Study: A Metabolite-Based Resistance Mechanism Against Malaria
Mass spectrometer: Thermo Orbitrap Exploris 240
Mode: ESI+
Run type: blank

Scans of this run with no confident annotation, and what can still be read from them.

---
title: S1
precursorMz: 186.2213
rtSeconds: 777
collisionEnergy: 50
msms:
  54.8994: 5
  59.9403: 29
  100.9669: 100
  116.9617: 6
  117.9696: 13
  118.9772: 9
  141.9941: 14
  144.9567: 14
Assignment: Best ion formula, uncertain: C12H28N+. The call may need more than this one scan. Much of the strong signal is not assigned to this ion. The spectrum may be mixed.

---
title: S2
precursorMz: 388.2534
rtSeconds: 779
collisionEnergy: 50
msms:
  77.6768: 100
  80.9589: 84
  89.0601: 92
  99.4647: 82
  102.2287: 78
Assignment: Best ion formula, uncertain: C16H38NO9+. This scan alone may not settle the call. Much of the strong signal is not assigned to this ion.

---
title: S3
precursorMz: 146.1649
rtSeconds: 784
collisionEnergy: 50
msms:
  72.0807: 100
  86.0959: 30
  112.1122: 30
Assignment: Fragments: 86.0959 C5H12N+, 72.0807 C4H10N+. Ion C7H20N3+, likely [M+H]+ of C7H19N3; structure open. Confidence 0.89.
Ranked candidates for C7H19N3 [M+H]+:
spermidine, NCCCCNCCCN: 0.15
other: 0.85

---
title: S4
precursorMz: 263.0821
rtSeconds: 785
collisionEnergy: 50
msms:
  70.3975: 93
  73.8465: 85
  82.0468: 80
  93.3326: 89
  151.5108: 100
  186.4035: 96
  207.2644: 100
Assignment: Best ion formula, uncertain: C8H20KN2O3S+. Another ion of the same compound would help confirm this. Much of the strong signal is not assigned to this ion.

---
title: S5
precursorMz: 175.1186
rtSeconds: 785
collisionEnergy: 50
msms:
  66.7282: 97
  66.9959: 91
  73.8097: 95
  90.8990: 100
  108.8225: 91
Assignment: Best ion formula, uncertain: C6H15N4O2+. This scan alone may not settle the call. Much of the strong signal is not assigned to this ion.

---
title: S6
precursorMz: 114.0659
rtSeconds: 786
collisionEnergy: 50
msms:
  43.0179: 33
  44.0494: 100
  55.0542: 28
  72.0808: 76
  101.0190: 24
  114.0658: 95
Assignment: Not annotated. The spectrum may be mixed.

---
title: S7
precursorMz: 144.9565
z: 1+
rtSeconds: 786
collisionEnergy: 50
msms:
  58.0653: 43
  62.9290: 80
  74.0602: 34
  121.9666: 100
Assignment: Likely inorganic or metal-containing ion. Confidence 0.65.

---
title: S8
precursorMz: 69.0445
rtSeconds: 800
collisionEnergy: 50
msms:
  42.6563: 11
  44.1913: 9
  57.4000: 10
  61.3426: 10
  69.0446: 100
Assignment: The ion is C3H5N2+. Possibly formed in the source.

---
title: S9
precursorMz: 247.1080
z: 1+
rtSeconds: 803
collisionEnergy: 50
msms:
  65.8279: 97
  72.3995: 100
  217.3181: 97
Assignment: The ion is C8H20N2NaO3S+. Another ion of the same compound would help confirm this. Much of the strong signal is not assigned to this ion.

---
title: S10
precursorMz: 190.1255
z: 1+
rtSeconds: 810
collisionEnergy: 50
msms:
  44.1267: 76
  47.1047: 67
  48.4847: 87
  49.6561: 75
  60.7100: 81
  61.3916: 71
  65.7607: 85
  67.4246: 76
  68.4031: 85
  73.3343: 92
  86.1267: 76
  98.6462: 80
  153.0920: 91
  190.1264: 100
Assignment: The ion is C9H20NOS+. This scan alone may not settle the call. Much of the strong signal is not assigned to this ion.

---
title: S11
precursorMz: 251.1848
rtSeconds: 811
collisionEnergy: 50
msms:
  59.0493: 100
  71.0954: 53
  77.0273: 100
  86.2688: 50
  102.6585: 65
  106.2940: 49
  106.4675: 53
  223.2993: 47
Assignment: The ion is C12H27O5+. This scan alone may not settle the call. Much of the strong signal is not assigned to this ion. The spectrum may be mixed.

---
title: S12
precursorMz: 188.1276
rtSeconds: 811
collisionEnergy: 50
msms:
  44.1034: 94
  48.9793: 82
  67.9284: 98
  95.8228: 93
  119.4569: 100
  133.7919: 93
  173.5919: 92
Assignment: Best ion formula, uncertain: C9H18NO3+. Another ion of the same compound would help confirm this. Much of the strong signal is not assigned to this ion. The spectrum may be mixed.

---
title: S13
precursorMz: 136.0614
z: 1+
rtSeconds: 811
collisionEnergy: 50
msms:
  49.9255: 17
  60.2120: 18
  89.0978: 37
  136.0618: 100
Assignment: The ion is C5H6N5+. This scan alone may not settle the call.

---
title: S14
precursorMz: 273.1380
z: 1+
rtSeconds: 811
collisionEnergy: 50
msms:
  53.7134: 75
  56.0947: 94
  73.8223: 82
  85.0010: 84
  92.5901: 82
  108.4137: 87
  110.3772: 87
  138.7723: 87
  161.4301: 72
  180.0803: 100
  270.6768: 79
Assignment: The ion is C19H17N2+. This scan alone may not settle the call. Much of the strong signal is not assigned to this ion. The spectrum may be mixed.

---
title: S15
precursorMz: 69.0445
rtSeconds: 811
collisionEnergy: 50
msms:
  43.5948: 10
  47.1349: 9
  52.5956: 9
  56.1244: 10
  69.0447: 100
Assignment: The ion is C3H5N2+. Possibly formed in the source.

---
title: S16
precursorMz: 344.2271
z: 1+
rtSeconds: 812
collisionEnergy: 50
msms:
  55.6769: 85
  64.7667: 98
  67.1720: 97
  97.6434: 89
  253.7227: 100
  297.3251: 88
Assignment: Best ion formula, uncertain: C14H34NO8+. This scan alone may not settle the call. Much of the strong signal is not assigned to this ion.

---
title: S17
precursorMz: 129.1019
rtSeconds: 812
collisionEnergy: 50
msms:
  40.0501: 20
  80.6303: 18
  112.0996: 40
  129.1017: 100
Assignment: The ion is C6H13N2O+. This scan alone may not settle the call. Confidence 0.97.
Ranked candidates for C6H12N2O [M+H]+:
1-oxido-4-aza-1-azoniabicyclo[2.2.2]octane, [O-][N+]12CCN(CC1)CC2: 0.32
other: 0.68

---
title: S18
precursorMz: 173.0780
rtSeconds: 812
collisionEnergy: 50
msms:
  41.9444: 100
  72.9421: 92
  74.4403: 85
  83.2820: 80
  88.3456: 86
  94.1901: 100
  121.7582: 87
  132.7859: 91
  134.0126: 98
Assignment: The ion is C6H14NaO4+. Another ion of the same compound would help confirm this. Much of the strong signal is not assigned to this ion.

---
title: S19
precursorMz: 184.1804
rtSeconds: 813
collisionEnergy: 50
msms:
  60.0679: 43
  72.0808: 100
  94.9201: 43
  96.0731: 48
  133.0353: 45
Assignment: The ion is C10H22N3+. This scan alone may not settle the call. Confidence 0.97.

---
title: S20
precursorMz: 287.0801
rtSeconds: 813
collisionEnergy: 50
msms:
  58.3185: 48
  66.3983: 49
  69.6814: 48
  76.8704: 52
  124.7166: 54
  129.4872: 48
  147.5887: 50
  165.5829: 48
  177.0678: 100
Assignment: Best ion formula, uncertain: C9H21O6P2+. This scan alone may not settle the call. Much of the strong signal is not assigned to this ion.

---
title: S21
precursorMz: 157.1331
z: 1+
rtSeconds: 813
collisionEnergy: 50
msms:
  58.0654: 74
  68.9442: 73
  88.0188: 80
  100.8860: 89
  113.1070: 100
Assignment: Ion C8H17N2O+, likely [M+H]+ of C8H16N2O; structure open. Much of the strong signal is not assigned to this ion.

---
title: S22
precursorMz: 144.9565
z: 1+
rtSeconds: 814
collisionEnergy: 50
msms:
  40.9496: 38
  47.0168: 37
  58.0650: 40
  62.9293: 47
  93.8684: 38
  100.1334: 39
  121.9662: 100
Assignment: Likely inorganic or metal-containing ion. Confidence 0.80.

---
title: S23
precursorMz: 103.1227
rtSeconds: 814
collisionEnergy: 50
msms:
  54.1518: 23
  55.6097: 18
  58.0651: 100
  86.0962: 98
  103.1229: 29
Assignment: Mass differences fit NH3 to 86.0962, C2H7N to 58.0651. Ion C5H15N2+, likely [M+H]+ of C5H14N2; structure open. Confidence 0.99.
Ranked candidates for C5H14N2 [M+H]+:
Dimethylaminopropylamine, CN(C)CCCN: 0.43
N'-ethylpropane-1,3-diamine, CCNCCCN: 0.05
other: 0.52

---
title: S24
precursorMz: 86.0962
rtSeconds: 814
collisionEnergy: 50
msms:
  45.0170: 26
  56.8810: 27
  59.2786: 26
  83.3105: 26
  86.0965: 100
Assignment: The ion is C5H12N+. This scan alone may not settle the call. Much of the strong signal is not assigned to this ion.

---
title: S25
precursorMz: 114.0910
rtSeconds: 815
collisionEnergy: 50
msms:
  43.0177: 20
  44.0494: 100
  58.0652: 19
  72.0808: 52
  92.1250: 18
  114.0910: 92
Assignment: Mass differences fit C2H2O to 72.0808. Ion C6H12NO+, likely [M+H]+ of C6H11NO; structure open. Confidence 0.89. The spectrum may be mixed.
